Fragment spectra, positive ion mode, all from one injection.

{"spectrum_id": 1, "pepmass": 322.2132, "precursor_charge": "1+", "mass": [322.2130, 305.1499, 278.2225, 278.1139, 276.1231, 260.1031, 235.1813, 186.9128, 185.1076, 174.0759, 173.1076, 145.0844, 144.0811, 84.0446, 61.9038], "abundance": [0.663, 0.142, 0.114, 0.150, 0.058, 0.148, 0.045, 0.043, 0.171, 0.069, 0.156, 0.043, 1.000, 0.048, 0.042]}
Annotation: Precursor loses CO2 to 278.2225. Fragments with one fitting formula: 173.1076 C11H13N2+, 144.0811 C10H10N+. Tentative formulas, best first: C17H28N3O3+ (49% of fragment height). Elutes at 1.5 min.

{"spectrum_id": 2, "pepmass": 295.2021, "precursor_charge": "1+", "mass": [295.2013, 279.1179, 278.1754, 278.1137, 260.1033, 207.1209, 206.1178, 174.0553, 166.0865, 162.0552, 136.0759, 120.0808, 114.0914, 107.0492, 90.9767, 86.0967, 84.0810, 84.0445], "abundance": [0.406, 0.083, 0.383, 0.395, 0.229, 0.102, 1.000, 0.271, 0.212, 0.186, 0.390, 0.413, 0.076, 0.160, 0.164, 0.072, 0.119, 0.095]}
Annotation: Best ion formula, uncertain: C16H27N2O3+. Confidence 0.59. Elutes at 1.6 min.
Peak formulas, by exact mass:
84.0445: C4H6NO+
84.0810: C5H10N+
86.0967: C5H12N+
107.0492: C7H7O+ (C9H20N2O2 lost)
114.0914: C6H12NO+ (C10H15NO2 lost)
120.0808: C8H10N+ (C8H17NO3 lost)
136.0759: C8H10NO+ (C8H17NO2 lost)
162.0552: C9H8NO2+ (C7H19NO lost)
166.0865: C9H12NO2+ (C7H15NO lost)
206.1178: C12H16NO2+ (C4H11NO lost)
278.1754: C16H24NO3+ (NH3 lost)
295.2013: C16H27N2O3+ (precursor)

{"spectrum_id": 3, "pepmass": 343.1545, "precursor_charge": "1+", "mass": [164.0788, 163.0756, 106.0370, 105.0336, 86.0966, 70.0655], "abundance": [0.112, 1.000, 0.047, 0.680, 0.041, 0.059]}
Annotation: Likely Di(propylene glycol) dibenzoate, CC(COCC(C)OC(=O)c1ccccc1)OC(=O)c1ccccc1 or a close isomer (C20H22O5, [M+H]+). A better scan would help confirm this. Confidence 0.84. Elutes at 1.6 min.
Structure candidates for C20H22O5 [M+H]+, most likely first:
0.43 Di(propylene glycol) dibenzoate, CC(COCC(C)OC(=O)c1ccccc1)OC(=O)c1ccccc1
0.14 2-(2-benzoyloxypropoxy)propyl benzoate, CC(COC(=O)c1ccccc1)OCC(C)OC(=O)c1ccccc1
0.07 3-(3-benzoyloxypropoxy)propyl benzoate, O=C(OCCCOCCCOC(=O)c1ccccc1)c1ccccc1
0.04 2-(1-benzoyloxypropan-2-yloxy)propyl benzoate, CC(COC(=O)c1ccccc1)OC(C)COC(=O)c1ccccc1
0.32 something else
Peak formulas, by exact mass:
105.0336: C7H5O+
163.0756: C10H11O2+ (C10H12O3 lost)

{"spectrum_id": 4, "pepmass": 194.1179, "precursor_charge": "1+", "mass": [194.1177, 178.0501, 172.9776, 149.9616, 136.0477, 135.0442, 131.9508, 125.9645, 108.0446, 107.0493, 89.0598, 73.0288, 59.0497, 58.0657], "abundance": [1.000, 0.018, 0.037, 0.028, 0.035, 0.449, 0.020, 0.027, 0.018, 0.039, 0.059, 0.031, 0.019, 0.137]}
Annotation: Best ion formula, uncertain: C11H16NO2+. Confidence 0.66. Elutes at 1.7 min.
Structure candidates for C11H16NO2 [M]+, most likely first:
0.36 (3-carboxyphenyl)methyl-trimethylazanium, C[N+](C)(C)Cc1cccc(C(=O)O)c1
0.05 (4-carboxyphenyl)methyl-trimethylazanium, C[N+](C)(C)Cc1ccc(C(=O)O)cc1
0.59 something else
Peak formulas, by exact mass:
58.0657: C3H8N+ (C8H8O2 lost)
59.0497: C3H7O+ (C8H9NO lost)
73.0288: C3H5O2+ (C8H11N lost)
107.0493: C7H7O+ (C4H9NO lost)
108.0446: C6H6NO+ (C5H10O lost)
135.0442: C8H7O2+ (C3H9N lost)
194.1177: C11H16NO2+ (precursor)

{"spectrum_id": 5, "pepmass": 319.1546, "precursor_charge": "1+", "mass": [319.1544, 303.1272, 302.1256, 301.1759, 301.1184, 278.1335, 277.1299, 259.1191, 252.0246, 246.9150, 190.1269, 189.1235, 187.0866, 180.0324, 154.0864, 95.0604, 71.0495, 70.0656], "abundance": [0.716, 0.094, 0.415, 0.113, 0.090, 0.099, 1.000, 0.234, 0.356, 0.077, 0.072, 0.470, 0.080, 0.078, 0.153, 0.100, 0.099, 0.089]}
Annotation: Fragments with one fitting formula: 154.0864 C8H12NO2+, 95.0604 C5H7N2+, 71.0495 C4H7O+, 70.0656 C4H8N+. Elutes at 1.7 min.

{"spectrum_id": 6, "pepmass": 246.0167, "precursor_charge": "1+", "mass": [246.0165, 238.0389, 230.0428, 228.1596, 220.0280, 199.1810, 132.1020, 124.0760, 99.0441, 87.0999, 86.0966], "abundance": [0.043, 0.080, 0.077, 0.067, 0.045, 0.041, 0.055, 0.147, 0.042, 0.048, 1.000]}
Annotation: Not annotated. Elutes at 1.9 min.

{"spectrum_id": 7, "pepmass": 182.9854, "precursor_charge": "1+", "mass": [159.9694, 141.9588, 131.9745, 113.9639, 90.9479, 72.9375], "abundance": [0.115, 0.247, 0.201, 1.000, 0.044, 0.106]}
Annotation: Likely inorganic or metal-containing ion. Confidence 0.80. Elutes at 2.0 min.

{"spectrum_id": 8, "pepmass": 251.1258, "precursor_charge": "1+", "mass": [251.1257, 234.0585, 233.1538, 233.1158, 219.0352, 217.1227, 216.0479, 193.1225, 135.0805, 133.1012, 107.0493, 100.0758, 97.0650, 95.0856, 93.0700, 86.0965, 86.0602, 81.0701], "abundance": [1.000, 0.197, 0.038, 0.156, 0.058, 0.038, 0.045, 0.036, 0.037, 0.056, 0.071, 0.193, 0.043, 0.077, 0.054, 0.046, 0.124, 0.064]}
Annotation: Precursor loses H2O to 233.1158. Fragments with one fitting formula: 100.0758 C5H10NO+, 97.0650 C6H9O+, 95.0856 C7H11+, 93.0700 C7H9+, 86.0965 C5H12N+, 86.0602 C4H8NO+, 81.0701 C6H9+. Commonly read as 86.0965 (leucine or isoleucine immonium), though other structures fit. Elutes at 2.2 min.

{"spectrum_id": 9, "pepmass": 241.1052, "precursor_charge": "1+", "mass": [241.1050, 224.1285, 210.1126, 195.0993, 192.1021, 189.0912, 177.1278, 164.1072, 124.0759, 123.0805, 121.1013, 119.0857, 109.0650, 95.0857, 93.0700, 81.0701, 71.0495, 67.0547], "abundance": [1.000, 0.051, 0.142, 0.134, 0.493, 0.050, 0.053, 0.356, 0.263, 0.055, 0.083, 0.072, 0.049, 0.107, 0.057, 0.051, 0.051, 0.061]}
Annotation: The ion is C10H18NaO5+. Another ion of the same compound would help confirm this. Elutes at 2.7 min.

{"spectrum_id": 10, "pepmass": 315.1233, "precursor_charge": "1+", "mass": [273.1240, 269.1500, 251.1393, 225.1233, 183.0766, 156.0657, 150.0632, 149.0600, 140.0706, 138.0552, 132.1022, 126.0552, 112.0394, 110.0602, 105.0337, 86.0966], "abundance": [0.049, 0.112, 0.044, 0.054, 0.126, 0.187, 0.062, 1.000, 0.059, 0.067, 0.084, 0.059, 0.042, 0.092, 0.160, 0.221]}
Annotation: Fragments with one fitting formula: 156.0657 C7H10NO3+, 140.0706 C7H10NO2+, 138.0552 C7H8NO2+, 132.1022 C6H14NO2+, 126.0552 C6H8NO2+, 110.0602 C6H8NO+, 86.0966 C5H12N+. Commonly read as 86.0966 (leucine or isoleucine immonium), though other structures fit. Elutes at 2.7 min.

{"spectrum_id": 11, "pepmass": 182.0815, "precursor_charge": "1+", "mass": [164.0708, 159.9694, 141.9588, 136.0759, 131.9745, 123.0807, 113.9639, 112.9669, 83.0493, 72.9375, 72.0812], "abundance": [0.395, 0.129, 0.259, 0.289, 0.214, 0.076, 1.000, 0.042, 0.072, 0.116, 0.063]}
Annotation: Best ion formula, uncertain: C9H12NO3+. Much of the strong signal is not assigned to this ion. Elutes at 2.8 min.

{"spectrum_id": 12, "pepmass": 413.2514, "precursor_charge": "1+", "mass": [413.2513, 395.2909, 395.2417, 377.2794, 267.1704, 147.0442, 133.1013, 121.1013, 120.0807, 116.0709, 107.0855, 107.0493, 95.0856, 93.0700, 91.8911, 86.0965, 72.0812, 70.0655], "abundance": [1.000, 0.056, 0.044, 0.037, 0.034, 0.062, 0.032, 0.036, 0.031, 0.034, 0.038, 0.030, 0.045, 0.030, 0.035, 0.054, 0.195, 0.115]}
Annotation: Precursor loses H2O to 395.2417. Fragments with one fitting formula: 133.1013 C10H13+, 120.0807 C8H10N+, 116.0709 C5H10NO2+, 107.0855 C8H11+, 107.0493 C7H7O+, 95.0856 C7H11+, 93.0700 C7H9+, 86.0965 C5H12N+, 72.0812 C4H10N+, 70.0655 C4H8N+. Commonly read as 120.0807 (phenylalanine immonium), 86.0965 (leucine or isoleucine immonium), 70.0655 (proline immonium), though other structures fit. Elutes at 2.8 min.

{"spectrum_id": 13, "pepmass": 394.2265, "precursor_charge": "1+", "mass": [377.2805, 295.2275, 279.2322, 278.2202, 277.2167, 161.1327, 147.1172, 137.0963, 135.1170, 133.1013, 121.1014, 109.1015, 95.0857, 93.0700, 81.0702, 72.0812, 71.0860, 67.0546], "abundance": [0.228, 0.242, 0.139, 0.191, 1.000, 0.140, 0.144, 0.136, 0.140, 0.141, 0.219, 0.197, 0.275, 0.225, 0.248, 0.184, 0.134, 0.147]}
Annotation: Best ion formula, uncertain: C18H36NO6S+. Confidence 0.50. Elutes at 3.3 min.
Peak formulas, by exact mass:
67.0546: C5H7+
71.0860: C5H11+
72.0812: C4H10N+
81.0702: C6H9+
93.0700: C7H9+
95.0857: C7H11+
109.1015: C8H13+
133.1013: C10H13+
135.1170: C10H15+
137.0963: C9H13O+
147.1172: C11H15+
161.1327: C12H17+
295.2275: C18H31O3+ (H5NO3S lost)

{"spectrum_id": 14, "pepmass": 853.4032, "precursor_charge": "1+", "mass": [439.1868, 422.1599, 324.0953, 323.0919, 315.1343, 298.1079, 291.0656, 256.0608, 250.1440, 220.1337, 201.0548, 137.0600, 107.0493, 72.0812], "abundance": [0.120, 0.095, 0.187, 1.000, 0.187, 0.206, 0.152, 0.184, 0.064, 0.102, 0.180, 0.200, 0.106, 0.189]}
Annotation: Fragments with one fitting formula: 137.0600 C8H9O2+, 107.0493 C7H7O+, 72.0812 C4H10N+. Elutes at 3.3 min.

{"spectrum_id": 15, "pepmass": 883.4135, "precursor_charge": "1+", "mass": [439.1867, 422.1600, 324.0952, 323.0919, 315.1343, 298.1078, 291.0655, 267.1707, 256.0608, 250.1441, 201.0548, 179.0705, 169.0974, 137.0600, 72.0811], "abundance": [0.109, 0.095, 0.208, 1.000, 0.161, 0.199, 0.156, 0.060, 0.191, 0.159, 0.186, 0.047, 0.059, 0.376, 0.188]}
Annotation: Fragments with one fitting formula: 169.0974 C8H13N2O2+, 137.0600 C8H9O2+, 72.0811 C4H10N+. Elutes at 3.3 min.

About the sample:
Sample origin: Mus musculus
Instrument: Q Exactive
Method: C18 positive mode DDA Q Exactive
Material: feces
Project: Maternal Infant Mouse Antibiotics
